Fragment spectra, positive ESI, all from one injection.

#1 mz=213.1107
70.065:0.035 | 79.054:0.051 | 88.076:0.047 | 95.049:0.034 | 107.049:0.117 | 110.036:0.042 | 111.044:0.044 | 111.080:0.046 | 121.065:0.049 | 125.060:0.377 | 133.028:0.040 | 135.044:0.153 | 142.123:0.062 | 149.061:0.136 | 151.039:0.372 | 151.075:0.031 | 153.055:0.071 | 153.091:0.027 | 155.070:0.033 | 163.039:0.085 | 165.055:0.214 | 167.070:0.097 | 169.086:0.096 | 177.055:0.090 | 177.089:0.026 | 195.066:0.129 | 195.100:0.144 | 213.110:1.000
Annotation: Ion formula probably C9H18NaO4+. This spectrum alone may not be enough to confirm it. It comes off at 1.0 min.

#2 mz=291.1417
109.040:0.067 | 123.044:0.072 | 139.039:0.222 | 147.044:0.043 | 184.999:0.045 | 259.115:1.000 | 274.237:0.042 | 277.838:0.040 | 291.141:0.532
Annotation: Mass differences fit CH4O to 259.115. Fragments with one fitting formula: 123.044 C7H7O2+, 109.040 C5H5N2O+. Tentative formulas, best first: C11H24NaO7+ 0.41. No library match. It comes off at 0.9 min.

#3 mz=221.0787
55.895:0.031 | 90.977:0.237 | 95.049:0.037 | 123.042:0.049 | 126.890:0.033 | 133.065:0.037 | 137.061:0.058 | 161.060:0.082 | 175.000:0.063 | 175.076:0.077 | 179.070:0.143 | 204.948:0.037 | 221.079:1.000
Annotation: Ion formula probably C10H14NaO4+. A better scan would help confirm this. It comes off at 1.0 min.

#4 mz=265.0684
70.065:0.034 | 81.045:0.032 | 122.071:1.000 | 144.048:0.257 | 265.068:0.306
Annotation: Ion formula C11H14NaO6+; adduct and structure open. This ion alone may not settle the call. It comes off at 1.0 min.

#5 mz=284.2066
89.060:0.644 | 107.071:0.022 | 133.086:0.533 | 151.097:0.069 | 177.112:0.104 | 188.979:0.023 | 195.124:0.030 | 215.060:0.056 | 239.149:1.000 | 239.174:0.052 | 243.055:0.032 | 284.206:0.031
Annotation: Tentatively 3,6,9,12,15-Pentaoxaheptadecan-1-ol, CCOCCOCCOCCOCCOCCO (C12H26O6, [M+NH4]+). Class: Organooxygen compounds. It comes off at 0.9 min.
Peaks: 89.060 C4H9O2+; 133.086 C6H13O3+; 151.097 C6H15O4+; 239.149 C10H23O6+; 284.206 C12H30NO6+ precursor
Chance of each structure for C12H26O6 [M+NH4]+: 0.54 3,6,9,12,15-Pentaoxaheptadecan-1-ol, CCOCCOCCOCCOCCOCCO; 0.46 other

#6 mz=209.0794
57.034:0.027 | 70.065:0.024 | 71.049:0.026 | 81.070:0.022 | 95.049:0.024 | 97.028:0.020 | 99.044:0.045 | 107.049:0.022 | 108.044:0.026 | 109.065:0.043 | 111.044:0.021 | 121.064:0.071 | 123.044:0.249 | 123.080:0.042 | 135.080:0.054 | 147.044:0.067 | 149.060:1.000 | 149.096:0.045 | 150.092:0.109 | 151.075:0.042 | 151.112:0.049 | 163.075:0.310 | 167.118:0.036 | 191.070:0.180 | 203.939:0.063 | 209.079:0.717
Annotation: Mass differences fit H2O to 191.070. Fragments with one fitting formula: 135.080 C9H11O+, 123.044 C7H7O2+. No formula scored well. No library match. It comes off at 0.9 min.

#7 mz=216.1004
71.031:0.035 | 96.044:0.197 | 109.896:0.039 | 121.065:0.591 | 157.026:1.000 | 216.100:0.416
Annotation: Ion formula probably C11H15NNaO2+. A better scan would help confirm this. It comes off at 0.8 min.
Peaks: 96.044 C5H6NO+; 121.065 C8H9O+; 157.026 C8H6NaO2+; 216.100 C11H15NNaO2+ precursor

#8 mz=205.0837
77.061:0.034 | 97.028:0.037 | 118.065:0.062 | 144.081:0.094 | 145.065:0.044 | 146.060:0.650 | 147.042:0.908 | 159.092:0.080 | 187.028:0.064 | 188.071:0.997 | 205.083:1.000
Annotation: Ion formula probably C10H14NaO3+. A better scan would help confirm this. It comes off at 0.9 min.

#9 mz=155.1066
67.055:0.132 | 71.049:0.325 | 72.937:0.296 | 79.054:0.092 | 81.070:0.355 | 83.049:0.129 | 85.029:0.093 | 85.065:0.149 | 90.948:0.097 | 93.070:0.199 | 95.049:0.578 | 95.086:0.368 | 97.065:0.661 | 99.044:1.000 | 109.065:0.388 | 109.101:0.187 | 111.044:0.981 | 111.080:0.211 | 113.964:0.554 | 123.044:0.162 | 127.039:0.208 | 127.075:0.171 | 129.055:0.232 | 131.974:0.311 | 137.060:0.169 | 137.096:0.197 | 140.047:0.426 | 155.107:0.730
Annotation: Likely formula C9H14O2 ([M+H]+, ion C9H15O2+). It comes off at 1.1 min.
Peaks: 67.055 C5H7+; 71.049 C4H7O+; 79.054 C6H7+; 81.070 C6H9+; 83.049 C5H7O+; 85.029 C4H5O2+; 85.065 C5H9O+; 93.070 C7H9+; 95.049 C6H7O+; 95.086 C7H11+; 97.065 C6H9O+; 99.044 C5H7O2+; 109.065 C7H9O+; 109.101 C8H13+; 111.044 C6H7O2+; 111.080 C7H11O+; 127.075 C7H11O2+; 137.096 C9H13O+; 155.107 C9H15O2+ precursor

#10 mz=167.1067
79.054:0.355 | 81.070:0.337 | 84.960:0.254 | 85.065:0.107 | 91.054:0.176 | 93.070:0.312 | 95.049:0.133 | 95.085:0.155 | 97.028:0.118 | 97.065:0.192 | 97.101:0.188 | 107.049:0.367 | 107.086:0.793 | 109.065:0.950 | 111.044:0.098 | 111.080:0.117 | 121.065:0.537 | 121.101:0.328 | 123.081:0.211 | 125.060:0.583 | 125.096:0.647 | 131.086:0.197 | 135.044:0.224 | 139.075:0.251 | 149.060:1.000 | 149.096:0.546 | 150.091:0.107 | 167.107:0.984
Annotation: Likely formula C10H14O2 ([M+H]+, ion C10H15O2+). It comes off at 0.9 min.
Peaks: 79.054 C6H7+; 81.070 C6H9+; 85.065 C5H9O+; 91.054 C7H7+; 93.070 C7H9+; 95.049 C6H7O+; 95.085 C7H11+; 97.028 C5H5O2+; 97.065 C6H9O+; 97.101 C7H13+; 107.049 C7H7O+; 107.086 C8H11+; 109.065 C7H9O+; 111.044 C6H7O2+; 111.080 C7H11O+; 121.065 C8H9O+; 121.101 C9H13+; 123.081 C8H11O+; 125.060 C7H9O2+; 125.096 C8H13O+; 131.086 C10H11+; 139.075 C8H11O2+; 149.096 C10H13O+; 167.107 C10H15O2+ precursor

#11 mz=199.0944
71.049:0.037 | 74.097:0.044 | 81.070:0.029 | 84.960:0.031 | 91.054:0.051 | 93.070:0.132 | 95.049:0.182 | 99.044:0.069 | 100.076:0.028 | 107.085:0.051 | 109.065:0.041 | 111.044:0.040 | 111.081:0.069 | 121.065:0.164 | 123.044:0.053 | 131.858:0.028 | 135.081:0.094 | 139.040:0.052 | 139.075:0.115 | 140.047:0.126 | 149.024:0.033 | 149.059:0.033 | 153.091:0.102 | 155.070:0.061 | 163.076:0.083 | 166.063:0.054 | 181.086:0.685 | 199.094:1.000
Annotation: Ion formula probably C8H16NaO4+. This ion alone may not settle the call. It comes off at 1.2 min.

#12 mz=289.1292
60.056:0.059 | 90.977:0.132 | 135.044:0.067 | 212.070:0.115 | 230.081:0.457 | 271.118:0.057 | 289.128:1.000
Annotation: Ion formula probably C14H17N4O3+. It comes off at 0.7 min.
Peaks: 135.044 C8H7O2+; 212.070 C13H10NO2+; 230.081 C13H12NO3+; 271.118 C14H15N4O2+; 289.128 C14H17N4O3+ precursor

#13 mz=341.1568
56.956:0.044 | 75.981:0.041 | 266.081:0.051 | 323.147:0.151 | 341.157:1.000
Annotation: Ion formula probably C15H26NaO7+. It comes off at 1.0 min.
Peaks: 323.147 C15H24NaO6+; 341.157 C15H26NaO7+ precursor

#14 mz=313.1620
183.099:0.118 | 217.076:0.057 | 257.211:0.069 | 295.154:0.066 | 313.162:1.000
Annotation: Ion formula probably C14H26NaO6+. It comes off at 0.8 min.

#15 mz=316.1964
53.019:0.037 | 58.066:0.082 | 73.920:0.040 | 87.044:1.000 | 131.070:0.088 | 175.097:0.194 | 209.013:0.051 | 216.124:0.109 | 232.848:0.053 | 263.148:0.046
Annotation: Ion formula probably C12H30NO8+. This ion alone may not settle the call. It comes off at 1.2 min.
Peaks: 58.066 C3H8N+; 87.044 C4H7O2+; 131.070 C6H11O3+; 216.124 C10H18NO4+; 263.148 C12H23O6+

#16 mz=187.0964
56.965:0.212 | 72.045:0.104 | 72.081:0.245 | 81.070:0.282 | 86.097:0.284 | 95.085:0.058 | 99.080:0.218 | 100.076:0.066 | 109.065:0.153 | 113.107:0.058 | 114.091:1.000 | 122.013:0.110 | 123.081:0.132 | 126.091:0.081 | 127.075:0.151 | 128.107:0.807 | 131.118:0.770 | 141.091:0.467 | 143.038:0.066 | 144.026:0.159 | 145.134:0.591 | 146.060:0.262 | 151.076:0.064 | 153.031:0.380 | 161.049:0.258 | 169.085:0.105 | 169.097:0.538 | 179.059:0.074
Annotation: Mass differences fit H2O to 169.085, CH2O2 to 141.091, C2H4O2 to 127.075, CH2O2 + H2O to 123.081. Fragments with one fitting formula: 141.091 C8H13O2+, 127.075 C7H11O2+, 126.091 C7H12NO+, 123.081 C8H11O+, 114.091 C6H12NO+, 113.107 C6H13N2+, 109.065 C7H9O+, 99.080 C6H11O+, 95.085 C7H11+, 81.070 C6H9+. No formula scored well. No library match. It comes off at 0.7 min.

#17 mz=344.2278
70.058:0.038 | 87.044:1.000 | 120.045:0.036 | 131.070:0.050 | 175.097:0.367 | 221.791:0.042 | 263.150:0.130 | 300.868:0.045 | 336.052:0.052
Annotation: Tentatively heptaethylene glycol, OCCOCCOCCOCCOCCOCCOCCO (C14H30O8, [M+NH4]+). It comes off at 1.1 min.
Peaks: 87.044 C4H7O2+; 131.070 C6H11O3+; 175.097 C8H15O4+; 263.150 C12H23O6+
Chance of each structure for C14H30O8 [M+NH4]+: 0.66 heptaethylene glycol, OCCOCCOCCOCCOCCOCCOCCO; 0.34 other

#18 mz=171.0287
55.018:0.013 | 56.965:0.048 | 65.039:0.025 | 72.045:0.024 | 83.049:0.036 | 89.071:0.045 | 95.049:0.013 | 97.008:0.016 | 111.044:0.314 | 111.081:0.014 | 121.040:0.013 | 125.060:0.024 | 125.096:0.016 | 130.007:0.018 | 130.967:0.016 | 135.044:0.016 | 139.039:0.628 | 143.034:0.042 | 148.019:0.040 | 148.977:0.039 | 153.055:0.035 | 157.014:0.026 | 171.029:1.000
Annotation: Ion formula probably C7H7O5+. This spectrum alone may not be enough to confirm it. It comes off at 0.9 min.

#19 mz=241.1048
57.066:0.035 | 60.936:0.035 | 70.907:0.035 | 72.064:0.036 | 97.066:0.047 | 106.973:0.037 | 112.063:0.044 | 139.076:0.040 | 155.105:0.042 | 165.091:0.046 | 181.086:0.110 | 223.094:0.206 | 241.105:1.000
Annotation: Ion formula probably C10H18NaO5+. It comes off at 1.2 min.
Peaks: 97.066 C6H9O+; 139.076 C8H11O2+; 165.091 C10H13O2+; 181.086 C10H13O3+; 223.094 C10H16NaO4+; 241.105 C10H18NaO5+ precursor

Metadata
Organism or sample type: Homo sapiens
MS platform: Q Exactive
Run details: time: day 2; extract: ethanol-water (9:1); material: feces swab; clinical group: Staphylococcus aureus device infection; treatment: bacteriophage therapy with antibiotics; method: C18 reverse phase, positive ESI, Q Exactive
Data set: Bacteriophage
Keywords: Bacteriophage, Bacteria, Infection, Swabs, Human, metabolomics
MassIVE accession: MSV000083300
